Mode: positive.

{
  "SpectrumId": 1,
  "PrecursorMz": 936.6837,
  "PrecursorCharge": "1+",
  "peak_list": [[133.0860, 999, "C6H13O3+"], [177.1121, 230, "C8H17O4+"], [117.0911, 199, "C6H13O2+"], [131.0704, 83, "C6H11O3+"], [97.1014, 60, "C7H13+"], [175.0964, 42, "C8H15O4+"]]
}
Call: Tentative composition C46H98NO17+. tR 1152 s.
Chance of each structure for C46H94O17 [M+NH4]+: 0.45 CCCCCCCCCCCCCCOCCOCCOCCOCCOCCOCCOCCOCCOCCOCCOCCOCCOCCOCCOCCOCCO; 0.55 something else

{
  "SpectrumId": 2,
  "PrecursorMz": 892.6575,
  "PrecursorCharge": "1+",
  "peak_list": [[133.0860, 999, "C6H13O3+"], [177.1121, 246, "C8H17O4+"], [117.0911, 168, "C6H13O2+"], [97.1014, 73, "C7H13+"], [131.0702, 67, "C6H11O3+"], [175.0961, 49, "C8H15O4+"]]
}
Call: [M+NH4]+ of C44H90O16; a weak lead is CCCCCCCCCCCCCCOCCOCCOCCOCCOCCOCCOCCOCCOCCOCCOCCOCCOCCOCCOCCO or something close to it. Class: Organooxygen compounds. tR 1164 s.
Chance of each structure for C44H90O16 [M+NH4]+: 0.36 CCCCCCCCCCCCCCOCCOCCOCCOCCOCCOCCOCCOCCOCCOCCOCCOCCOCCOCCOCCO; 0.64 something else

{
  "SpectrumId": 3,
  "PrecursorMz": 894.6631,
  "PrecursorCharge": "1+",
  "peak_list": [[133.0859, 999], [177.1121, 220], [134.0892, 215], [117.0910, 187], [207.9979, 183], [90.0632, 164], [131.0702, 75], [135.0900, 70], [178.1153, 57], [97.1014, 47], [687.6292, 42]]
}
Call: Low-mass fragments fit 133.0859 C6H13O3+, 131.0702 C6H11O3+, 117.0910 C6H13O2+. Often a marker: 133.0859 (polyethylene glycol unit); isomers are possible. tR 1172 s.

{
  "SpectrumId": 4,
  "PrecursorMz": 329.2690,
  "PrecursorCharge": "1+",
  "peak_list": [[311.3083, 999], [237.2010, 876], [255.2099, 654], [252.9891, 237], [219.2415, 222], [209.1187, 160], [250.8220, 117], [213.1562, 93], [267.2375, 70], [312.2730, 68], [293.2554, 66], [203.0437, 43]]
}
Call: Composition C19H37O4+; not identified further. A better scan would help confirm this. tR 1182 s.

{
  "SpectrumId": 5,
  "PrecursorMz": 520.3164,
  "peak_list": [[104.1071, 999, "C5H14NO+"], [461.2421, 489, "C21H43KO6P+ loss of C3H9N"], [184.0732, 242], [520.3137, 227, "precursor"]]
}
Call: Probably LPC O-16:0, C24H52NO6P, as [M+K]+. This ion alone may not settle the call. tR 1182 s.

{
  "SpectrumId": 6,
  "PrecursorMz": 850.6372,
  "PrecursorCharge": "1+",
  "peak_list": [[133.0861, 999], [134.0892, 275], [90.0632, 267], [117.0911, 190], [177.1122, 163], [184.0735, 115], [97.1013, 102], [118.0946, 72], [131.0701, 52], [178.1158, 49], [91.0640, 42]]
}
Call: Tentative composition C42H90NO15+. What was isolated is the M+2 isotope of that ion. tR 1186 s.

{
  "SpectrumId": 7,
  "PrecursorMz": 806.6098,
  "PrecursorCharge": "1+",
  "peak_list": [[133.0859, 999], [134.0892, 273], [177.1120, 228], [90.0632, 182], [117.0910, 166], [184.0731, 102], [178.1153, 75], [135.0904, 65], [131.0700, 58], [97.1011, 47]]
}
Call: Low-mass fragments fit 133.0859 C6H13O3+, 131.0700 C6H11O3+, 117.0910 C6H13O2+. Often a marker: 133.0859 (polyethylene glycol unit); isomers are possible. tR 1200 s.

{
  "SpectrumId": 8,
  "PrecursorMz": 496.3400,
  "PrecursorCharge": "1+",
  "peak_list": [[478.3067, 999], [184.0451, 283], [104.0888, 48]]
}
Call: Composition C24H51NO7P+; not identified further. A better scan would help confirm this. tR 1214 s.

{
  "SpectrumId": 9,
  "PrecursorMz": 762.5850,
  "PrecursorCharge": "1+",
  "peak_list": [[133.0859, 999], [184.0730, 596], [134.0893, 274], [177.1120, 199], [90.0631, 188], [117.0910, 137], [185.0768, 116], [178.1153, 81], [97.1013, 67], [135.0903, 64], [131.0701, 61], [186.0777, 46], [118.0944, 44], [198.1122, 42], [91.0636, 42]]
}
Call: Low-mass fragments fit 133.0859 C6H13O3+, 131.0701 C6H11O3+, 117.0910 C6H13O2+, 97.1013 C7H13+. Often a marker: 133.0859 (polyethylene glycol unit); isomers are possible. tR 1214 s.

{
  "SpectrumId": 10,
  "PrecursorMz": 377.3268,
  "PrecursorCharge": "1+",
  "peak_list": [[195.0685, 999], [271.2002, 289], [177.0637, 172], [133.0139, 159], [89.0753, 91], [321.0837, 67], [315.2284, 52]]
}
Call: Composition C21H45O5+; not identified further. A better scan would help confirm this. Much of the strong signal is not assigned to this ion. tR 1238 s.

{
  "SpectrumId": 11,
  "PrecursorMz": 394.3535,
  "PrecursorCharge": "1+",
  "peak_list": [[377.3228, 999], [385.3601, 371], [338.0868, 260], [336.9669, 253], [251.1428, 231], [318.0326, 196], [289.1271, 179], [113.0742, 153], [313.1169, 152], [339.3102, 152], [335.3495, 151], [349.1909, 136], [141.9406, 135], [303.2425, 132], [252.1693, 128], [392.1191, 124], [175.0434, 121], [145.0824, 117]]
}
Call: Tentative composition C21H48NO5+. This ion alone may not settle the call. Much of the strong signal is not assigned to this ion. tR 1240 s.

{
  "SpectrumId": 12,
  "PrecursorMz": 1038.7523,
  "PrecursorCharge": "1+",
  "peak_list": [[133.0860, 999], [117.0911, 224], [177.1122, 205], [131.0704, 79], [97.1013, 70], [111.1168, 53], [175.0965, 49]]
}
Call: Low-mass fragments fit 133.0860 C6H13O3+, 131.0704 C6H11O3+, 117.0911 C6H13O2+, 111.1168 C8H15+, 97.1013 C7H13+. Often a marker: 133.0860 (polyethylene glycol unit); isomers are possible. tR 1251 s.

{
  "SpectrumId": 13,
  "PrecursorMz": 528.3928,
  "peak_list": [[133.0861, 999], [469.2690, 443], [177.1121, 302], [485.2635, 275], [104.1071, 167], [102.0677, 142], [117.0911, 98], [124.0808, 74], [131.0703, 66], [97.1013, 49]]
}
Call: Low-mass fragments fit 133.0861 C6H13O3+, 131.0703 C6H11O3+, 117.0911 C6H13O2+, 104.1071 C5H14NO+. Often a marker: 133.0861 (polyethylene glycol unit), 104.1071 (choline); isomers are possible. tR 1252 s.

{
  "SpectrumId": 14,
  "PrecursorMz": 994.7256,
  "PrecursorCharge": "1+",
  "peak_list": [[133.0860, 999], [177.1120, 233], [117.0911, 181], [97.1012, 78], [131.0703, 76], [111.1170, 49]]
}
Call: Low-mass fragments fit 133.0860 C6H13O3+, 131.0703 C6H11O3+, 117.0911 C6H13O2+, 97.1012 C7H13+. Often a marker: 133.0860 (polyethylene glycol unit); isomers are possible. tR 1264 s.

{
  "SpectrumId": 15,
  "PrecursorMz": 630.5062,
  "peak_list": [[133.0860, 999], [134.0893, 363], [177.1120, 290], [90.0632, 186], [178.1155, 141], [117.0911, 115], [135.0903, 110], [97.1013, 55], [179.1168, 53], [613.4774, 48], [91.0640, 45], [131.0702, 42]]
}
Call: Low-mass fragments fit 133.0860 C6H13O3+, 117.0911 C6H13O2+, 97.1013 C7H13+. Often a marker: 133.0860 (polyethylene glycol unit); isomers are possible. tR 1266 s.

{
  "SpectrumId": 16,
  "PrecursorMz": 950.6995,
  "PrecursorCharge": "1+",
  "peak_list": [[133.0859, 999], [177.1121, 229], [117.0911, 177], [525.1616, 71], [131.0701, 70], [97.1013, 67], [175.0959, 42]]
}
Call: Low-mass fragments fit 133.0859 C6H13O3+, 131.0701 C6H11O3+, 117.0911 C6H13O2+, 97.1013 C7H13+. Often a marker: 133.0859 (polyethylene glycol unit); isomers are possible. tR 1283 s.

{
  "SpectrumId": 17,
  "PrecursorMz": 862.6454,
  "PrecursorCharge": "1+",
  "peak_list": [[133.0860, 999, "C6H13O3+"], [177.1121, 242, "C8H17O4+"], [117.0911, 169, "C6H13O2+"], [97.1013, 86, "C7H13+"], [131.0703, 67, "C6H11O3+"], [111.1167, 53, "C8H15+"], [175.0962, 41, "C8H15O4+"]]
}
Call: Ion C43H92NO15+, likely [M+NH4]+ of C43H88O15; structure open. tR 1303 s.
Chance of each structure for C43H88O15 [M+NH4]+: 0.43 CCCCCCCCCCCCCCCOCCOCCOCCOCCOCCOCCOCCOCCOCCOCCOCCOCCOCCOCCO; 0.57 something else

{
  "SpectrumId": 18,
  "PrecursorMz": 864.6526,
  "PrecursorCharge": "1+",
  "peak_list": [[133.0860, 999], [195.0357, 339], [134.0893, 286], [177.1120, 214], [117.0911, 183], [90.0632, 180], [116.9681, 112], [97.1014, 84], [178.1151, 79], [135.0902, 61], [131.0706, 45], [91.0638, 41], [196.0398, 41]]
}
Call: Low-mass fragments fit 133.0860 C6H13O3+, 117.0911 C6H13O2+, 97.1014 C7H13+. Often a marker: 133.0860 (polyethylene glycol unit); isomers are possible. tR 1311 s.

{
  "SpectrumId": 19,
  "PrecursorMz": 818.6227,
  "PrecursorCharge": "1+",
  "peak_list": [[133.0858, 999, "C6H13O3+"], [177.1119, 233, "C8H17O4+"], [117.0910, 154, "C6H13O2+"], [97.1012, 80, "C7H13+"], [131.0703, 56, "C6H11O3+"]]
}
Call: Ion C41H88NO14+, likely [M+NH4]+ of C41H84O14; structure open. tR 1316 s.
Chance of each structure for C41H84O14 [M+NH4]+: 0.43 CCCCCCCCCCCCCCCOCCOCCOCCOCCOCCOCCOCCOCCOCCOCCOCCOCCOCCO; 0.57 something else

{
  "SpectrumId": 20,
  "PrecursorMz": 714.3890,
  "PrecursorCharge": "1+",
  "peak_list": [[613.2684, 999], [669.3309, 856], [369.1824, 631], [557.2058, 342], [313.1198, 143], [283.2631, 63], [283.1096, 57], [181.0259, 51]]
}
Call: Precursor loses C2H7N to 669.3309. Tentative formulas, best first: C30H61NNaO16+ (100% of fragment height). tR 1321 s.

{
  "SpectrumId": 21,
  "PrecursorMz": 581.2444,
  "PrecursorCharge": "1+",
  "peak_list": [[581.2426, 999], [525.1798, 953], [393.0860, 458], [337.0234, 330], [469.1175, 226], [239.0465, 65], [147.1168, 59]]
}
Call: Precursor loses C4H8 to 525.1798. Low-mass fragments fit 147.1168 C11H15+. tR 1351 s.

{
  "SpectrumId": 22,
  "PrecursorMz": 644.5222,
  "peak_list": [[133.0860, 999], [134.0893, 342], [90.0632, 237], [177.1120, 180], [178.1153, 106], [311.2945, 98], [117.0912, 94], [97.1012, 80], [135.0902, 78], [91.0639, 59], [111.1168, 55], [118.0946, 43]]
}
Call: Tentative composition C33H72NO10+. What was isolated is the M+2 isotope of that ion. tR 1391 s.

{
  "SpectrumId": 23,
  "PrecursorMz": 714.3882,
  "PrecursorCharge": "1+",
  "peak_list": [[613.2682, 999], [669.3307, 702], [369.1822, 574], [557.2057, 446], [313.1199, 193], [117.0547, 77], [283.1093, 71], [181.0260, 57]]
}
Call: Precursor loses C2H7N to 669.3307. Low-mass fragments fit 117.0547 C5H9O3+. Tentative formulas, best first: C30H61NNaO16+ (100% of fragment height). tR 1422 s.

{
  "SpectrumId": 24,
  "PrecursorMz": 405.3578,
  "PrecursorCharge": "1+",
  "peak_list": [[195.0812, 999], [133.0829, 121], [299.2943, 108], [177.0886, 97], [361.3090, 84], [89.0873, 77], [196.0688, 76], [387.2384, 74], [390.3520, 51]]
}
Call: Composition C23H49O5+; not identified further. A better scan would help confirm this. tR 1520 s.

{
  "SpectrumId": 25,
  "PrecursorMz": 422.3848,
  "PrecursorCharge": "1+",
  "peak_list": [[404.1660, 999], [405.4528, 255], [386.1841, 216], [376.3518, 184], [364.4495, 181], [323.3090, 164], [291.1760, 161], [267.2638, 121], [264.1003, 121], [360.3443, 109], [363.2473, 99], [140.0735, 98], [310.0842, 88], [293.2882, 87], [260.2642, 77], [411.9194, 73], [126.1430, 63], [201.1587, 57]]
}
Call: Composition C23H52NO5+; not identified further. This ion alone may not settle the call. tR 1520 s.

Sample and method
Organism or sample type: Homo sapiens
Mass spectrometer: LTQ Orbitrap Velos
Study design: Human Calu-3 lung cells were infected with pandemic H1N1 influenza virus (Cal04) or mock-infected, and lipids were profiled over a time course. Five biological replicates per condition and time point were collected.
Time: 36 h
Strain: Calu-3
Treatment: mock infection
Method: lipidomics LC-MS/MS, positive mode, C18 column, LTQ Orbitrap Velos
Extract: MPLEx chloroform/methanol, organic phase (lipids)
Material: cultured lung cells, lipid extract
Data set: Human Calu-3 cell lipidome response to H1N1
Keywords: omics, lipidomics, H7N9
